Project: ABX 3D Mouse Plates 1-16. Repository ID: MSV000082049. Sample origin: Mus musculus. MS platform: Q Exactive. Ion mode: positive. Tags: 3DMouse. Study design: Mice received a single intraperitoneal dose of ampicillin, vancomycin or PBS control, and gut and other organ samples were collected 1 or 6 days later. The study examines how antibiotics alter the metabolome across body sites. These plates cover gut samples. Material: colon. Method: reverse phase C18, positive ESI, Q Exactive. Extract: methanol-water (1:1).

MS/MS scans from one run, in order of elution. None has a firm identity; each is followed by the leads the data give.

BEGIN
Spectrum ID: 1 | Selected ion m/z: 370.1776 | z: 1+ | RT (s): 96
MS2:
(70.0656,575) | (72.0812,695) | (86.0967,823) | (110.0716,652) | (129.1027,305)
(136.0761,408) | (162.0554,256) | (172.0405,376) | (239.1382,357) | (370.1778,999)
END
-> Small ions: 136.0761 C8H10NO+, 129.1027 C6H13N2O+, 110.0716 C5H8N3+, 86.0967 C5H12N+, 72.0812 C4H10N+, 70.0656 C4H8N+.

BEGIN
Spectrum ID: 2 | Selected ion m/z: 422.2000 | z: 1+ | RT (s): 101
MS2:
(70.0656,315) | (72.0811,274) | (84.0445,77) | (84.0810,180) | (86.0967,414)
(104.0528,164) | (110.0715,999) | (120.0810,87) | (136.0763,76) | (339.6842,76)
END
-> Small ions: 136.0763 C8H10NO+, 120.0810 C8H10N+, 110.0715 C5H8N3+, 86.0967 C5H12N+, 84.0810 C5H10N+, 84.0445 C4H6NO+, 72.0811 C4H10N+, 70.0656 C4H8N+.

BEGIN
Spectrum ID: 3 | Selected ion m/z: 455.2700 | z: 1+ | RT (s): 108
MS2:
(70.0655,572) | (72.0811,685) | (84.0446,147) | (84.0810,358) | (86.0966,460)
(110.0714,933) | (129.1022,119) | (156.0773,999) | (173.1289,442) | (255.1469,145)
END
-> Small ions: 173.1289 C8H17N2O2+, 129.1022 C6H13N2O+, 110.0714 C5H8N3+, 86.0966 C5H12N+, 84.0810 C5H10N+, 84.0446 C4H6NO+, 72.0811 C4H10N+, 70.0655 C4H8N+.

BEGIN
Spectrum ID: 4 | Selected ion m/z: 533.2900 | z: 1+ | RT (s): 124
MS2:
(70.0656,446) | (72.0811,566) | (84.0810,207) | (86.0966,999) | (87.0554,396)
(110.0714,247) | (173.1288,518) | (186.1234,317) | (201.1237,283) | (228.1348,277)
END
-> Small ions: 173.1288 C8H17N2O2+, 110.0714 C5H8N3+, 87.0554 C3H7N2O+, 86.0966 C5H12N+, 84.0810 C5H10N+, 72.0811 C4H10N+, 70.0656 C4H8N+. Candidate ion formulas, none certain: C27H42N4O5P+ (96% of fragment height).

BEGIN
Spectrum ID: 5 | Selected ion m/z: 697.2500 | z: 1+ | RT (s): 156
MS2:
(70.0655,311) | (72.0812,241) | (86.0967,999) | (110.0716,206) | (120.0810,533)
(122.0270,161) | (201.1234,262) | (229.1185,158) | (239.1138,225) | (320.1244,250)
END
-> Small ions: 120.0810 C8H10N+, 110.0716 C5H8N3+, 86.0967 C5H12N+, 72.0812 C4H10N+, 70.0655 C4H8N+. Candidate ion formulas, none certain: C37H37N4O10+ (95% of fragment height).

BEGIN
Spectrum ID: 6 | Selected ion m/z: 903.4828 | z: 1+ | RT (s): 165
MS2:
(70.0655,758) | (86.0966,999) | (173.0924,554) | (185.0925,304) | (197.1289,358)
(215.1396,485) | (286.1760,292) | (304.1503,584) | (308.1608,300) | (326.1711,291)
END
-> Small ions: 173.0924 C7H13N2O3+, 86.0966 C5H12N+, 70.0655 C4H8N+.

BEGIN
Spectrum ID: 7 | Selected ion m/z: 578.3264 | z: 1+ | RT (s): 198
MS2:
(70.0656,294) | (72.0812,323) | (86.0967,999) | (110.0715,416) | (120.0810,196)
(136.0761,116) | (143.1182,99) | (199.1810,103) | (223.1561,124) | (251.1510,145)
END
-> Small ions: 143.1182 C7H15N2O+, 136.0761 C8H10NO+, 120.0810 C8H10N+, 110.0715 C5H8N3+, 86.0967 C5H12N+, 72.0812 C4H10N+, 70.0656 C4H8N+. Candidate ion formulas, none certain: C30H48N3O6S+ (100% of fragment height).

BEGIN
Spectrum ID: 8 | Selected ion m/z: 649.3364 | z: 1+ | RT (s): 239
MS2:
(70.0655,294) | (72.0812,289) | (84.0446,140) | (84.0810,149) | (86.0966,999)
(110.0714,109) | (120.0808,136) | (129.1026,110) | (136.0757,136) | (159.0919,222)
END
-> Small ions: 159.0919 C10H11N2+, 136.0757 C8H10NO+, 129.1026 C6H13N2O+, 120.0808 C8H10N+, 110.0714 C5H8N3+, 86.0966 C5H12N+, 84.0810 C5H10N+, 84.0446 C4H6NO+, 72.0812 C4H10N+, 70.0655 C4H8N+.

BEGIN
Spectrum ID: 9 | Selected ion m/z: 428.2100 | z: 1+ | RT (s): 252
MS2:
(70.0655,48) "C4H8N+" | (72.0812,111) "C4H10N+" | (86.0966,153) "C5H12N+" | (120.0812,20) | (123.1166,25)
(126.0221,52) "C2H8NO3S+" | (137.0598,72) "C8H9O2+" | (165.0913,999) "C10H13O2+" | (166.0946,27) | (276.1269,56) "C12H22NO4S+ (loss of C9H12O2)"
END
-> C21H34NO6S+; most likely C21H33NO6S as [M+H]+. No structure assigned. Class: Benzopyrans. Estimated probability 0.78.
Structure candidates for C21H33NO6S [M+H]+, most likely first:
0.18 Cc1c(C)c2c(c(C)c1O)CCC(C)(CCCC(C)C(=O)NCCS(=O)(=O)O)O2 (in silico)
0.82 other

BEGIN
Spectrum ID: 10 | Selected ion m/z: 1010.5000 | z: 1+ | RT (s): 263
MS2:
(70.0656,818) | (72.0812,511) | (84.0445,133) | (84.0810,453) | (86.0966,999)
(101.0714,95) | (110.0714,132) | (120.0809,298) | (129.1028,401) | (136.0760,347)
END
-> Small ions: 136.0760 C8H10NO+, 129.1028 C6H13N2O+, 120.0809 C8H10N+, 110.0714 C5H8N3+, 101.0714 C4H9N2O+, 86.0966 C5H12N+, 84.0810 C5H10N+, 84.0445 C4H6NO+, 72.0812 C4H10N+, 70.0656 C4H8N+.

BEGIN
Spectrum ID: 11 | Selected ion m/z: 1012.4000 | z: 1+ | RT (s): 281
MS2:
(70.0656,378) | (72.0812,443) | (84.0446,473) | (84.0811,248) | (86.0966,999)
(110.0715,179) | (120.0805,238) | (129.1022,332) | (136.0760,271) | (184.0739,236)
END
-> Small ions: 136.0760 C8H10NO+, 129.1022 C6H13N2O+, 120.0805 C8H10N+, 110.0715 C5H8N3+, 86.0966 C5H12N+, 84.0811 C5H10N+, 84.0446 C4H6NO+, 72.0812 C4H10N+, 70.0656 C4H8N+.

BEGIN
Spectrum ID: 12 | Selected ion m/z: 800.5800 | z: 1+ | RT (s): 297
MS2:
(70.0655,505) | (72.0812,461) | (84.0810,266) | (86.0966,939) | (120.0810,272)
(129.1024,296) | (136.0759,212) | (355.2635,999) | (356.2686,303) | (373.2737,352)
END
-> Small ions: 136.0759 C8H10NO+, 129.1024 C6H13N2O+, 120.0810 C8H10N+, 86.0966 C5H12N+, 84.0810 C5H10N+, 72.0812 C4H10N+, 70.0655 C4H8N+.

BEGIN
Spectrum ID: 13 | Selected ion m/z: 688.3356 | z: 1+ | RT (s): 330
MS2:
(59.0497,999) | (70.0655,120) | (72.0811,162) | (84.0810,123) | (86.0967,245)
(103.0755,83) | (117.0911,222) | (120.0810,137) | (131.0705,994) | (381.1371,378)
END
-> Small ions: 131.0705 C6H11O3+, 120.0810 C8H10N+, 117.0911 C6H13O2+, 103.0755 C5H11O2+, 86.0967 C5H12N+, 84.0810 C5H10N+, 72.0811 C4H10N+, 70.0655 C4H8N+, 59.0497 C3H7O+.

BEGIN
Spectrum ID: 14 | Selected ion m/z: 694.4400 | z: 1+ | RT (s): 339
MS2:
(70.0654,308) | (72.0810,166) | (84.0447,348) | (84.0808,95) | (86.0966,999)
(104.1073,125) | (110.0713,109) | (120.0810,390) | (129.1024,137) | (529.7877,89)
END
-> Small ions: 129.1024 C6H13N2O+, 120.0810 C8H10N+, 110.0713 C5H8N3+, 104.1073 C5H14NO+, 86.0966 C5H12N+, 84.0808 C5H10N+, 84.0447 C4H6NO+, 72.0810 C4H10N+, 70.0654 C4H8N+.
